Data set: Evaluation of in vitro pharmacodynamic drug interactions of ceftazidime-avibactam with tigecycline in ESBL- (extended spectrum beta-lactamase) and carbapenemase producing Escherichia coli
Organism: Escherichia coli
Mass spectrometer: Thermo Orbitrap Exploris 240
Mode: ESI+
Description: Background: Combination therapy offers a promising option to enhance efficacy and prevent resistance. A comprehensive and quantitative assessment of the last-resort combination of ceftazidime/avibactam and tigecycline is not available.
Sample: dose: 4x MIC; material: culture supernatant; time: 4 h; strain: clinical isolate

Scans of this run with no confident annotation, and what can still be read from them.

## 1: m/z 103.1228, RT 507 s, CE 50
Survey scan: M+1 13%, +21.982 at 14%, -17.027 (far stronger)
{"peakList": [[86.0966,100,"C5H12N+ (loss of NH3)"],[58.0650,79,"C3H8N+ (loss of C2H7N)"],[83.9071,47]]}
Annotation: Likely formula C5H14N2 ([M+H]+, ion C5H15N2+). Class: Organonitrogen compounds. Estimated probability 0.80.
Possible structures for C5H14N2 [M+H]+ (probability): Dimethylaminopropylamine, CN(C)CCCN: 0.25 | 2-N'-ethylpropane-2,2-diamine, CCNC(C)(C)N: 0.07 | N-Isopropylethylenediamine, CC(C)NCCN: 0.07 | none of these: 0.61

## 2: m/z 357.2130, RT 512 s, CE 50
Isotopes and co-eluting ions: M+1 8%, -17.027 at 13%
{"peakList": [[84.0809,100,"C5H10N+"],[72.0807,85,"C4H10N+"],[130.0858,37,"C6H12NO2+"],[147.1131,33,"C6H15N2O2+"],[84.0443,33,"C4H6NO+"],[357.2111,24,"C16H29N4O5+ precursor"],[168.9820,22]]}
Annotation: Likely formula C16H28N4O5 ([M+H]+, ion C16H29N4O5+). Class: Polypeptides. Estimated probability 0.86.
Possible structures (probability): PyroGlu-Val-Lys, CC(C)C(NC(=O)C1CCC(=O)N1)C(=O)NC(CCCCN)C(=O)O as [M+H]+: 0.49 | glutamylvalyllysine, CC(C)C(NC(=O)C(N)CCC(=O)O)C(=O)NC(CCCCN)C(=O)O as [M+H-H2O]+: 0.10 | none of these: 0.41

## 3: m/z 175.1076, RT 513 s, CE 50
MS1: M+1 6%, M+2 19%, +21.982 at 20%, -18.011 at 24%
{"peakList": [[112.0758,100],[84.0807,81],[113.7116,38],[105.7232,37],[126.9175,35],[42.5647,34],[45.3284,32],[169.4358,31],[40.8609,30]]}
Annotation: Composition C7H15N2O3+; not identified further. Some main peaks are unassigned, so the spectrum may be mixed.

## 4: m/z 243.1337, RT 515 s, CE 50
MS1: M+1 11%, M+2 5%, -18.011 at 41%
{"peakList": [[98.0964,100,"C6H12N+ (loss of C5H7NO4)"],[84.0441,88,"C4H6NO+ (loss of C7H13NO3)"],[86.0966,78,"C5H12N+ (loss of C6H7NO4)"],[98.0602,46,"C5H8NO+ (loss of C6H11NO3)"],[84.0807,45,"C5H10N+ (loss of C6H9NO4)"],[197.1283,31,"C10H17N2O2+ (loss of CH2O2)"],[70.0648,26,"C4H8N+ (loss of C7H11NO4)"],[117.0035,14],[160.9651,13],[243.1335,13,"C11H19N2O4+ precursor"]]}
Annotation: Composition C11H19N2O4+; not identified further. This scan alone may not settle the call. Estimated probability 0.97.

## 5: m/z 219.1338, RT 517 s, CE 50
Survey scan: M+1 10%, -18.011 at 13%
{"peakList": [[86.0962,100,"C5H12N+ (loss of C4H7NO4)"],[74.0601,51,"C3H8NO+ (loss of C6H11NO3)"],[60.0442,38,"C2H6NO+ (loss of C7H13NO3)"],[72.0807,27,"C4H10N+ (loss of C5H9NO4)"]]}
Annotation: Likely formula C9H18N2O4 ([M+H]+, ion C9H19N2O4+). Class: Carboxylic acids and derivatives. Estimated probability 0.79.
Possible structures for C9H18N2O4 [M+H]+ (probability): Leu-Ser, CC(C)CC(N)C(=O)NC(CO)C(=O)O: 0.08 | Serylleucine, CC(C)CC(NC(=O)C(N)CO)C(=O)O: 0.06 | CC(C)CC(NC(=O)C(O)CN)C(=O)O: 0.03 | none of these: 0.83

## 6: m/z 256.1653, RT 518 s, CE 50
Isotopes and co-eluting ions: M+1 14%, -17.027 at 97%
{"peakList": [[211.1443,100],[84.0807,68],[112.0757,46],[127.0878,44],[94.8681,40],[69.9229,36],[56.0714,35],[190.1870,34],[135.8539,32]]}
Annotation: Composition C12H22N3O3+; not identified further. This scan alone may not settle the call.

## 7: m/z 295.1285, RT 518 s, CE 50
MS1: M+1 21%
{"peakList": [[120.0808,100,"C8H10N+ (loss of C6H9NO5)"],[228.4314,28],[228.4023,21],[53.5219,10],[70.1933,10]]}
Annotation: Likely formula C14H18N2O5 ([M+H]+, ion C14H19N2O5+). This scan alone may not settle the call. Estimated probability 0.79.

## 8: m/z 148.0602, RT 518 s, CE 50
{"peakList": [[84.0443,100,"C4H6NO+ (loss of CH2O2 + H2O)"],[74.6127,37],[75.6230,35]]}
Annotation: Likely formula C5H9NO4 ([M+H]+, ion C5H10NO4+). This scan alone may not settle the call. Estimated probability 0.75. The spectrum may be mixed.
Possible structures for C5H9NO4 [M+H]+ (probability): glutamic acid, NC(CCC(=O)O)C(=O)O: 0.29 | 4-Hydroxyglutamate semialdehyde, NC(CC(O)C=O)C(=O)O: 0.03 | none of these: 0.68

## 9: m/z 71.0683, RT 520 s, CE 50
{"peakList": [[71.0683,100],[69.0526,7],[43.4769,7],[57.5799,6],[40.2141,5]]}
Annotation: Composition C4H8N+; not identified further. What was isolated is the M+1 isotope of that ion.

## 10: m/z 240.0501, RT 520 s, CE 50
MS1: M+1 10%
{"peakList": [[240.0511,100,"C10H10NO6+ precursor"],[154.0498,63,"C7H8NO3+ (loss of C3H2O3)"],[182.0457,26],[196.0612,18,"C9H10NO4+ (loss of CO2)"],[108.0446,18,"C6H6NO+ (loss of C4H4O5)"],[136.0394,17,"C7H6NO2+ (loss of C3H4O4)"],[129.8490,13]]}
Annotation: Likely formula C10H9NO6 ([M+H]+, ion C10H10NO6+). Estimated probability 0.76.

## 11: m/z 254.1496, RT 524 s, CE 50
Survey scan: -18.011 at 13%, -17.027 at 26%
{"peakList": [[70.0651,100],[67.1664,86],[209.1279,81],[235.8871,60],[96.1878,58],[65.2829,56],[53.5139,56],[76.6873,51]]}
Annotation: Composition C12H20N3O3+; not identified further. This scan alone may not settle the call. Some main peaks are unassigned, so the spectrum may be mixed.

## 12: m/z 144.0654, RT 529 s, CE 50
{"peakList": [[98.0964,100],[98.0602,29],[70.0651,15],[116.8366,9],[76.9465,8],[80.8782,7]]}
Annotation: Likely formula C6H9NO3 ([M+H]+, ion C6H10NO3+). Some main peaks are unassigned, so the spectrum may be mixed. The spectrum may be mixed.

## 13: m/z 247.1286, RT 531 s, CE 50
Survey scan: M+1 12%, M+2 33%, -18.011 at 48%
{"peakList": [[86.0964,100,"C5H12N+ (loss of C5H7NO5)"],[70.0650,60,"C4H8N+ (loss of C6H11NO5)"],[74.0238,38,"C2H4NO2+ (loss of C8H15NO3)"],[50.9421,21],[76.8738,18]]}
Annotation: Tentative composition C10H19N2O5+. Class: Carboxylic acids and derivatives. Estimated probability 0.67.

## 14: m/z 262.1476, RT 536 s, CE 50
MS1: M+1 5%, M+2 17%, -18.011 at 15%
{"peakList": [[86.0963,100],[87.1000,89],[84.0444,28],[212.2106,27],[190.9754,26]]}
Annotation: Composition C11H21N2O5+; not identified further. What was isolated is the M+1 isotope of that ion.

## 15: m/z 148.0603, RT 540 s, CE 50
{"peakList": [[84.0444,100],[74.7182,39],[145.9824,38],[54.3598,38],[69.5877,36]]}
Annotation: Composition C5H10NO4+; not identified further. This scan alone may not settle the call. Some main peaks are unassigned, so the spectrum may be mixed. The spectrum may be mixed.
